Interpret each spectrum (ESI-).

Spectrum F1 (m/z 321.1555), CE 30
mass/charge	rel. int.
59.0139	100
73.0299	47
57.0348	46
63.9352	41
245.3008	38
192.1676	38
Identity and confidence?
Best ion formula, uncertain: C14H25O8-. RT = 13.5 min.
Peaks: 57.0348 C3H5O- | 59.0139 C2H3O2- | 73.0299 C3H5O2-

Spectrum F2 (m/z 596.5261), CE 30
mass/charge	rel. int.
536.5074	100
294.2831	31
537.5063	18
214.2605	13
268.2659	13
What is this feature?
Ion formula C36H70NO5-; adduct and structure open. RT = 13.5 min

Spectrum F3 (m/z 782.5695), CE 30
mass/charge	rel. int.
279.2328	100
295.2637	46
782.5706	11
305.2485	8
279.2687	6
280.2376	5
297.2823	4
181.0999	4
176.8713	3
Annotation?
Ion C44H81NO8P-, likely [M-H]- of C44H82NO8P; structure open. RT = 13.5 min.
Peaks: 279.2328 C18H31O2- | 279.2687 C19H35O- | 295.2637 C19H35O2- | 305.2485 C20H33O2- | 782.5706 C44H81NO8P- (precursor)

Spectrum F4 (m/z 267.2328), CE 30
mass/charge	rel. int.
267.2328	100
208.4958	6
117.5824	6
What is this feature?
Ion formula C17H31O2-; adduct and structure open. Possibly formed in the source. RT = 13.6 min

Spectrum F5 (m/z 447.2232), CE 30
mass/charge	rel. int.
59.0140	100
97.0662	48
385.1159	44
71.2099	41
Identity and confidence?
Ion formula C21H35O10-; adduct and structure open. The spectrum may be mixed. RT = 13.6 min.
Peaks: 59.0140 C2H3O2- | 97.0662 C6H9O-

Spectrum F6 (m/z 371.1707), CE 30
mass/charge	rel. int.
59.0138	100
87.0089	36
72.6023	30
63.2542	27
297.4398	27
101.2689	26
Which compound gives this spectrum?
Ion formula C18H27O8-; adduct and structure open. The spectrum may be mixed. RT = 13.6 min.
Peaks: 59.0138 C2H3O2- | 87.0089 C3H3O3-

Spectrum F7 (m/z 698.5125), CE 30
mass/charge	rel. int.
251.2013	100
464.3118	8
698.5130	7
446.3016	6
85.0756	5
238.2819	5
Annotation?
Ion formula C39H73NO7P-; adduct and structure open. Likely class: Glycerophospholipids. RT = 13.6 min.
Peaks: 251.2013 C16H27O2- | 698.5130 C39H73NO7P- (precursor)

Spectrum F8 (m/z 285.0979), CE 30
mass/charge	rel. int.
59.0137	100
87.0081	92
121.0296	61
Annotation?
Best ion formula, uncertain: C13H17O7-. This scan alone may not settle the call. The spectrum may be mixed. RT = 13.6 min.
Peaks: 59.0137 C2H3O2- | 87.0081 C3H3O3- | 121.0296 C7H5O2-

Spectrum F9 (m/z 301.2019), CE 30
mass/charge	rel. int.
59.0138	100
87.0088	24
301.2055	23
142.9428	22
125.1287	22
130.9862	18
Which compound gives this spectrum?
Best ion formula, uncertain: C16H29O5-. The spectrum may be mixed. RT = 13.6 min.
Peaks: 59.0138 C2H3O2- | 87.0088 C3H3O3- | 301.2055 C16H29O5- (precursor)

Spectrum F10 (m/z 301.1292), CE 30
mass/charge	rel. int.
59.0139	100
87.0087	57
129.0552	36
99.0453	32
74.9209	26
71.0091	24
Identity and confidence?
Best ion formula, uncertain: C14H21O7-. The spectrum may be mixed. RT = 13.6 min.
Peaks: 59.0139 C2H3O2- | 87.0087 C3H3O3- | 99.0453 C5H7O2- | 129.0552 C6H9O3-

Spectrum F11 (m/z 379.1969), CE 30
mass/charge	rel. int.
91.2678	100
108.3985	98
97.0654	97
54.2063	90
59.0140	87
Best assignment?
Best ion formula, uncertain: C17H31O9-. This scan alone may not settle the call. Much of the strong signal is not assigned to this ion. RT = 13.6 min

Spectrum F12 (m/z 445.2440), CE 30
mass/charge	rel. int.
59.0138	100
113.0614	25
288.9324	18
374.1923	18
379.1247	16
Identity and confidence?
Best ion formula, uncertain: C22H37O9-. The spectrum may be mixed. RT = 13.6 min.
Peaks: 59.0138 C2H3O2- | 113.0614 C6H9O2-

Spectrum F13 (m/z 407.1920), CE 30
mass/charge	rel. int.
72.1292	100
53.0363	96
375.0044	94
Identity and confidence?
Best ion formula, uncertain: C18H31O10-. This scan alone may not settle the call. Much of the strong signal is not assigned to this ion. RT = 13.6 min

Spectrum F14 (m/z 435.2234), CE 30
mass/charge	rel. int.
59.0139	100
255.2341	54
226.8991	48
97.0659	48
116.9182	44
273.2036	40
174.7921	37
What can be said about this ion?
Ion formula C20H35O10-; adduct and structure open. This scan alone may not settle the call. RT = 13.6 min

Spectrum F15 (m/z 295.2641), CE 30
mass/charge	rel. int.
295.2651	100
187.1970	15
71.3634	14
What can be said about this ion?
Ion formula C19H35O2-; adduct and structure open. Possibly formed in the source. The spectrum may be mixed. RT = 13.6 min

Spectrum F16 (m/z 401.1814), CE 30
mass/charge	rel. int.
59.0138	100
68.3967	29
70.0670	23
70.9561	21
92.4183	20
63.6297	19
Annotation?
Best ion formula, uncertain: C19H29O9-. Much of the strong signal is not assigned to this ion. The spectrum may be mixed. RT = 13.6 min

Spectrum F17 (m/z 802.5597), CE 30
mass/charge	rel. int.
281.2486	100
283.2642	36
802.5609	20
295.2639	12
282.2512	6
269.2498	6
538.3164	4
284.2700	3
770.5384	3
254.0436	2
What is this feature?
Best ion formula, uncertain: C43H81NO10P-. Likely class: Glycerophospholipids. RT = 13.6 min.
Peaks: 281.2486 C18H33O2- | 283.2642 C18H35O2- | 295.2639 C19H35O2- | 538.3164 C25H49NO9P- | 802.5609 C43H81NO10P- (precursor)
Possible structures for C43H82NO10P [M-H]- (probability): CCCCCCCCC=CCCCCCCCC(=O)OC(COC(=O)CCCCCCCCCCCCCCCCC)COP(=O)(O)OCCNCC(=O)O 0.07 | CCCCCCCCC=CCCCCCCCC(=O)OCC(COP(=O)(O)OCC(N)(CO)CO)OC(=O)CCCCCCCC=CCCCCCCCC 0.05 | something else 0.88

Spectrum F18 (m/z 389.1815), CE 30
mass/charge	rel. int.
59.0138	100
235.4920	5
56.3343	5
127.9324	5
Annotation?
Ion formula C18H29O9-; adduct and structure open. This scan alone may not settle the call. The spectrum may be mixed. RT = 13.6 min.
Peaks: 59.0138 C2H3O2-

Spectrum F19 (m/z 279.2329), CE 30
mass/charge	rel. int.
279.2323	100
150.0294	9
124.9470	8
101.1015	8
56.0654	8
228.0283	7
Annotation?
Best ion formula, uncertain: C18H31O2-. Possibly formed in the source. RT = 13.6 min

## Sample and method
Organism: Caenorhabditis elegans
Acquired on: Thermo Orbitrap ID-X Tribrid
Sample metadata: time: day 1 adult; material: whole worms (day 1 adults); method: negative mode lipidomics, C18; medium: NGM plates with OP50, 51 mM NaCl; genotype: osm-8(dr170) ptr-23(dr180) double mutant; sample source: C.Elegans tissue
Data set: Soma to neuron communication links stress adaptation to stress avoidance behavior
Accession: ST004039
